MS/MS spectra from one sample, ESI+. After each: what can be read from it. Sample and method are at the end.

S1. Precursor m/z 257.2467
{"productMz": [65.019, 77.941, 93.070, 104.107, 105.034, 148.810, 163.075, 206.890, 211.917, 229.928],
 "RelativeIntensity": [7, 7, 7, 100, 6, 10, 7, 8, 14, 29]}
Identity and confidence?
Likely formula C16H32O2 ([M+H]+, ion C16H33O2+). Some main peaks are unassigned, so the spectrum may be mixed. RT = 152 s

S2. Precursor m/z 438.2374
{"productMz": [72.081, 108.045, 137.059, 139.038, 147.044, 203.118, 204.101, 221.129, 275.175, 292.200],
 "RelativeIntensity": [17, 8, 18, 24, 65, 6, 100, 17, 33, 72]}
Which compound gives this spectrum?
Tentatively Dicoumaroyl Spermidine, O=C(C=Cc1ccc(O)cc1)NCCCCNCCCNC(=O)C=Cc1ccc(O)cc1 or a related isomer (C25H31N3O4, [M+H]+). RT = 442 s.
Annotated peaks: 72.081: C4H10N+ | 108.045: C6H6NO+ | 137.059: C8H9O2+ | 139.038: C7H7O3+ | 147.044: C9H7O2+ | 203.118: C12H15N2O+ | 204.101: C12H14NO2+ | 221.129: C12H17N2O2+ | 275.175: C16H23N2O2+ (C9H9NO2 lost)
Structure candidates for C25H31N3O4 [M+H]+, most likely first: Dicoumaroyl Spermidine, O=C(C=Cc1ccc(O)cc1)NCCCCNCCCNC(=O)C=Cc1ccc(O)cc1 (0.50) | O=C1CC(c2ccc(O)cc2)NCCCN(C(=O)C=Cc2ccc(O)cc2)CCCCN1 (0.09) | O=C1CC(c2ccc(O)cc2)NCCCCN(C(=O)C=Cc2ccc(O)cc2)CCCN1 (in silico) (0.03) | not listed (0.38)

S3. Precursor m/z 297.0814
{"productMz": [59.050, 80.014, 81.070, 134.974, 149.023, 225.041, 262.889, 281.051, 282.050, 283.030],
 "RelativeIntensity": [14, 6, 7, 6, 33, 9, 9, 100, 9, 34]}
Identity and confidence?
Reads as siloxane background ion. RT = 51 s

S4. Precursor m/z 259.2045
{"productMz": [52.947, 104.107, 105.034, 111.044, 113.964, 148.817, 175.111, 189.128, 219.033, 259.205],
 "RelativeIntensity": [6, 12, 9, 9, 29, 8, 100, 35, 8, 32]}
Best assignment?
Likely formula C18H26O ([M+H]+, ion C18H27O+). RT = 197 s.
Annotated peaks: 105.034: C7H5O+ (C11H22 lost) | 175.111: C12H15O+ (C6H12 lost) | 189.128: C13H17O+ (C5H10 lost) | 259.205: C18H27O+ precursor
Structure candidates for C18H26O [M+H]+, most likely first: Tonalide, CC(=O)c1cc2c(cc1C)C(C)(C)C(C)CC2(C)C (0.30) | traseolide, CC(=O)c1cc2c(cc1C)C(C)(C)C(C)C2C(C)C (0.16) | CC(=O)c1cc2c(cc1C)C(C)(C)CC(C)C2(C)C (0.10) | not listed (0.44)

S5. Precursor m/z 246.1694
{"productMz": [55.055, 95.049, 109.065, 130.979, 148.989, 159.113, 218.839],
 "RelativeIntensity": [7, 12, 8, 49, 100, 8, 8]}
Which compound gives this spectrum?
Ion formula probably C12H24NO4+. Some main peaks are unassigned, so the spectrum may be mixed. RT = 270 s

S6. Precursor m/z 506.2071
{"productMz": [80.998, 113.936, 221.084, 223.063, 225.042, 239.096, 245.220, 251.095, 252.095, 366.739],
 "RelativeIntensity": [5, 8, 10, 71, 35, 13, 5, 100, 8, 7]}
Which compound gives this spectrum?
Reads as siloxane background ion. RT = 27 s

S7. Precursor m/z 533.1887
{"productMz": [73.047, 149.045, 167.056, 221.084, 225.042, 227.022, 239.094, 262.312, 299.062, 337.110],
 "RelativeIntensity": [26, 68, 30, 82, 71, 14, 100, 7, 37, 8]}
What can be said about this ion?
Reads as siloxane background ion. RT = 116 s

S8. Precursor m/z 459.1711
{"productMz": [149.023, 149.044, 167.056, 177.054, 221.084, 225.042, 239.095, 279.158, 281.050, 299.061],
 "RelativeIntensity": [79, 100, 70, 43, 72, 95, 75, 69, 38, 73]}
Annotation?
No annotation. RT = 51 s

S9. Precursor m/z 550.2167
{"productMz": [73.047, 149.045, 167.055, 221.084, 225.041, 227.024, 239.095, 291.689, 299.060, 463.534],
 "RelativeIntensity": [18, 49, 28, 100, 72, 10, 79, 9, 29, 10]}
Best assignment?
Reads as siloxane background ion. RT = 356 s

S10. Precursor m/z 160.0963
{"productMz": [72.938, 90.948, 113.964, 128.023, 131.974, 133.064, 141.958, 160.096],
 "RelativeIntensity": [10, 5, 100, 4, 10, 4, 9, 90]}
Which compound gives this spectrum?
Ion formula probably C7H14NO3+. This ion alone may not settle the call. Some main peaks are unassigned, so the spectrum may be mixed. RT = 88 s

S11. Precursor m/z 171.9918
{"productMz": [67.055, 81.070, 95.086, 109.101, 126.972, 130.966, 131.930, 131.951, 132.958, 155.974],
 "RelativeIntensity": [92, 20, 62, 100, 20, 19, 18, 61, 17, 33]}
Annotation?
Unassigned. RT = 258 s

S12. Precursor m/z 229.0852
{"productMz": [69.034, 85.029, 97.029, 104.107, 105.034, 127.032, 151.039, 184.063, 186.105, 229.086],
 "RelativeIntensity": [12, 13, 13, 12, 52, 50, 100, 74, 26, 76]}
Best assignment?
Tentatively oxybenzone, COc1ccc(C(=O)c2ccccc2)c(O)c1 (C14H12O3, [M+H]+). Class: Benzene and substituted derivatives. RT = 93 s.
Annotated peaks: 69.034: C4H5O+ (C10H8O2 lost) | 85.029: C4H5O2+ (C10H8O lost) | 97.029: C5H5O2+ (C9H8O lost) | 105.034: C7H5O+ (C7H8O2 lost) | 151.039: C8H7O3+ (C6H6 lost) | 229.086: C14H13O3+ precursor
Structure candidates for C14H12O3 [M+H]+, most likely first: oxybenzone, COc1ccc(C(=O)c2ccccc2)c(O)c1 (0.58) | (2,6-dihydroxy-4-methylphenyl)-phenylmethanone, Cc1cc(O)c(C(=O)c2ccccc2)c(O)c1 (0.03) | not listed (0.39)

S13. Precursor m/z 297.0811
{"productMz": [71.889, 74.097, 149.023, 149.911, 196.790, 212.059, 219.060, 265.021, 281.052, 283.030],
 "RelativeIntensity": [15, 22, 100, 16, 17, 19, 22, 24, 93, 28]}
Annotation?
Reads as siloxane background ion. This scan alone may not settle the call. RT = 221 s

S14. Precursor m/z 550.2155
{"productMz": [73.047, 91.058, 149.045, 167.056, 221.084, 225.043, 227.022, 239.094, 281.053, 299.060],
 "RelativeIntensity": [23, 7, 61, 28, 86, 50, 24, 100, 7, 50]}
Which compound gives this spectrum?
Reads as siloxane background ion. RT = 157 s

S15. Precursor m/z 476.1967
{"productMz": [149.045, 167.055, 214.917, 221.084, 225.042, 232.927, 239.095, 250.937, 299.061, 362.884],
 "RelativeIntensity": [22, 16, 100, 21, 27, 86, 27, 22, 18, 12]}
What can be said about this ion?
Reads as siloxane background ion. This scan alone may not settle the call. RT = 71 s

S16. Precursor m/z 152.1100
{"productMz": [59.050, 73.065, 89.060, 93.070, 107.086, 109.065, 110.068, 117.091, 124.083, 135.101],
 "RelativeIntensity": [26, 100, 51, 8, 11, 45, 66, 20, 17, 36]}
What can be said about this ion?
Not annotated. RT = 20 s

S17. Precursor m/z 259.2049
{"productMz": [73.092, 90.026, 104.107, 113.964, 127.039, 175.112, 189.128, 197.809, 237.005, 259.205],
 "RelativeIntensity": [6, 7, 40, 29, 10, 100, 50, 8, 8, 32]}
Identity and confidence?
Likely formula C18H26O ([M+H]+, ion C18H27O+). RT = 169 s.
Annotated peaks: 175.112: C12H15O+ (C6H12 lost) | 189.128: C13H17O+ (C5H10 lost) | 259.205: C18H27O+ precursor
Structure candidates for C18H26O [M+H]+, most likely first: Tonalide, CC(=O)c1cc2c(cc1C)C(C)(C)C(C)CC2(C)C (0.30) | traseolide, CC(=O)c1cc2c(cc1C)C(C)(C)C(C)C2C(C)C (0.16) | CC(=O)c1cc2c(cc1C)C(C)(C)CC(C)C2(C)C (0.10) | not listed (0.44)

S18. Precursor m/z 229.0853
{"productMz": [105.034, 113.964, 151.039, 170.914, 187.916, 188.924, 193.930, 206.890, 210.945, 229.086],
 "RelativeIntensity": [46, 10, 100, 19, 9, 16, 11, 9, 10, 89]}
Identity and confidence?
Tentatively oxybenzone, COc1ccc(C(=O)c2ccccc2)c(O)c1 (C14H12O3, [M+H]+). Class: Benzene and substituted derivatives. RT = 138 s.
Annotated peaks: 105.034: C7H5O+ (C7H8O2 lost) | 151.039: C8H7O3+ (C6H6 lost) | 229.086: C14H13O3+ precursor
Structure candidates for C14H12O3 [M+H]+, most likely first: oxybenzone, COc1ccc(C(=O)c2ccccc2)c(O)c1 (0.58) | (2-hydroxy-5-methoxyphenyl)-phenylmethanone, COc1ccc(O)c(C(=O)c2ccccc2)c1 (0.04) | (4-hydroxy-3-methoxyphenyl)-phenylmethanone, COc1cc(C(=O)c2ccccc2)ccc1O (0.03) | not listed (0.35)

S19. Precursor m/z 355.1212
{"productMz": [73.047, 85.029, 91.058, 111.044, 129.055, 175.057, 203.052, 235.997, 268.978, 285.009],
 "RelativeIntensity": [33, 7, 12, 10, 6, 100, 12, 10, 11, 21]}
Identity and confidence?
Small ions: 129.055 C6H9O3+, 111.044 C6H7O2+, 85.029 C4H5O2+. RT = 94 s

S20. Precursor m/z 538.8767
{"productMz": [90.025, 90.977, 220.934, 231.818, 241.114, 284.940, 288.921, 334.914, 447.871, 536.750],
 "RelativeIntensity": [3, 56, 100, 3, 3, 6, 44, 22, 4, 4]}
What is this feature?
Reads as inorganic or metal-containing ion. RT = 78 s

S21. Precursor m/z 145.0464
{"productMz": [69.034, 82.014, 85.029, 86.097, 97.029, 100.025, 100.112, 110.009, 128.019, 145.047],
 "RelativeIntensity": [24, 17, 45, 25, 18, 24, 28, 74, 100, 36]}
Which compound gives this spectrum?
Neutral losses: H2O + NH3 to 110.009, CH3NO to 100.025. RT = 86 s

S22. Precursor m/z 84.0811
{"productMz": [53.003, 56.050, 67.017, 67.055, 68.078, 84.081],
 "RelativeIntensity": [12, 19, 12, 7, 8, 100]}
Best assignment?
Likely formula C5H9N ([M+H]+, ion C5H10N+). RT = 14 s

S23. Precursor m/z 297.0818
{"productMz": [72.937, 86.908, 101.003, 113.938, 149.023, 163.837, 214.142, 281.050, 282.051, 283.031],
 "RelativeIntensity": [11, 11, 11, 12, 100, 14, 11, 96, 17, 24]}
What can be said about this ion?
Reads as siloxane background ion. RT = 18 s

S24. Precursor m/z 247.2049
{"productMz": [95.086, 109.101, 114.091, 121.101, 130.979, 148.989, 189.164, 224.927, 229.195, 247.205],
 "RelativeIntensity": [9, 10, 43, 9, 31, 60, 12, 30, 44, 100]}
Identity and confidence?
Ion formula probably C17H27O+. Some main peaks are unassigned, so the spectrum may be mixed. RT = 52 s

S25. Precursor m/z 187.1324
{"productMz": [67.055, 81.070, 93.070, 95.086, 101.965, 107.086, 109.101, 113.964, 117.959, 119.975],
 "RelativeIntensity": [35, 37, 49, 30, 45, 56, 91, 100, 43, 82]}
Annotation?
Likely formula C10H18O3 ([M+H]+, ion C10H19O3+). RT = 205 s

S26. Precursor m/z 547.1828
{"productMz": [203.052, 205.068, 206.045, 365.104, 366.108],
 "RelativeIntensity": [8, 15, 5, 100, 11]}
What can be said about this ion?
Likely formula C18H36O17 ([M+Na]+, ion C18H36NaO17+). This ion alone may not settle the call. RT = 88 s.
Annotated peaks: 203.052: C6H12NaO6+ | 205.068: C6H14NaO6+ | 365.104: C12H22NaO11+ (C6H14O6 lost)

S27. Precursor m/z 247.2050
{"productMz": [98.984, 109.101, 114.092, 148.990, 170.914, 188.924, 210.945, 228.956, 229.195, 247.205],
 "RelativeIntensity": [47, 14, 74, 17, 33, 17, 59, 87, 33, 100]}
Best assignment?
Neutral losses: H2O to 229.195. Small ions: 109.101 C8H13+. RT = 130 s

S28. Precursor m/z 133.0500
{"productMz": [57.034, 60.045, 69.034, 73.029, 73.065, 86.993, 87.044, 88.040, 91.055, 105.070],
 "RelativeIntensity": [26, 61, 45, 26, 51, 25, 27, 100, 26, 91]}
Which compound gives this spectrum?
Neutral losses: CH2O2 to 87.044, C2H4O2 to 73.029, CH2O2 + H2O to 69.034. Small ions: 88.040 C3H6NO2+, 87.044 C4H7O2+, 73.065 C4H9O+, 73.029 C3H5O2+, 69.034 C4H5O+, 60.045 C2H6NO+, 57.034 C3H5O+. RT = 118 s

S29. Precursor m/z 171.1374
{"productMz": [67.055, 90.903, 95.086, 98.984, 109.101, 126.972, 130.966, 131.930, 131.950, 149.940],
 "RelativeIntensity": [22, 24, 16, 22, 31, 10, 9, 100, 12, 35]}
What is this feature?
Likely formula C10H18O2 ([M+H]+, ion C10H19O2+). Some main peaks are unassigned, so the spectrum may be mixed. RT = 176 s

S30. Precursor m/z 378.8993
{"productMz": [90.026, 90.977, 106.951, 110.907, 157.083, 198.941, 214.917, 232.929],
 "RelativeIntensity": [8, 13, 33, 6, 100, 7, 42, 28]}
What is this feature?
Reads as inorganic or metal-containing ion. RT = 78 s

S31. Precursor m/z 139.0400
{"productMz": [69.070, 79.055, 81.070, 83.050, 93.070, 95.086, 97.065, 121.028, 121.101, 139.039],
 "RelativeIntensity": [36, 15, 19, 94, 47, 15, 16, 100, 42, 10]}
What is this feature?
Likely formula C7H6O3 ([M+H]+, ion C7H7O3+). RT = 189 s.
Annotated peaks: 83.050: C5H7O+ (C2O2 lost) | 121.028: C7H5O2+ (H2O lost) | 139.039: C7H7O3+ precursor

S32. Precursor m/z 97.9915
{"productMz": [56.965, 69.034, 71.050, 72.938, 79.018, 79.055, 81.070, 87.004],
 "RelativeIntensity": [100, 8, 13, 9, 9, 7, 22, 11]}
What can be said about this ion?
Unassigned. RT = 86 s

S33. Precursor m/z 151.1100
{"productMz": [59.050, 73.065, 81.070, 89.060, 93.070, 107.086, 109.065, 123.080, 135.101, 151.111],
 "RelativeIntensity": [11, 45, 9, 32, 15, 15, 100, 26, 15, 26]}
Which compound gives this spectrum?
Likely formula C10H14O ([M+H]+, ion C10H15O+). RT = 282 s.
Annotated peaks: 59.050: C3H7O+ (C7H8 lost) | 73.065: C4H9O+ (C6H6 lost) | 81.070: C6H9+ (C4H6O lost) | 93.070: C7H9+ (C3H6O lost) | 107.086: C8H11+ (C2H4O lost) | 109.065: C7H9O+ (C3H6 lost) | 123.080: C8H11O+ (C2H4 lost) | 151.111: C10H15O+ precursor
Structure candidates for C10H14O [M+H]+, most likely first: 2-Methyl-5-(prop-1-en-2-yl)cyclohex-3-enone, C=C(C)C1C=CC(C)C(=O)C1 (0.43) | 1s-(-)-Verbenone, CC1=CC(=O)C2CC1C2(C)C (0.09) | Carvone, C=C(C)C1CC=C(C)C(=O)C1 (0.04) | not listed (0.44)

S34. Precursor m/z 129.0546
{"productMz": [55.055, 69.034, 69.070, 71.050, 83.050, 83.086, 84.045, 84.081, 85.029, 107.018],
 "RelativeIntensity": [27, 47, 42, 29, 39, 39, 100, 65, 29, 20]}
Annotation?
Neutral losses: CH2O2 to 83.050, C2H4O2 to 69.034, C2H2O3 to 55.055. Small ions: 85.029 C4H5O2+, 84.045 C4H6NO+, 83.050 C5H7O+, 71.050 C4H7O+, 69.070 C5H9+, 69.034 C4H5O+, 55.055 C4H7+. Commonly read as 84.045 (glutamate or glutamine fragment), though other structures fit. RT = 89 s

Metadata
Listed for the study as a whole: Bacteria, Fungi
MS platform: Q Exactive Plus
Preparation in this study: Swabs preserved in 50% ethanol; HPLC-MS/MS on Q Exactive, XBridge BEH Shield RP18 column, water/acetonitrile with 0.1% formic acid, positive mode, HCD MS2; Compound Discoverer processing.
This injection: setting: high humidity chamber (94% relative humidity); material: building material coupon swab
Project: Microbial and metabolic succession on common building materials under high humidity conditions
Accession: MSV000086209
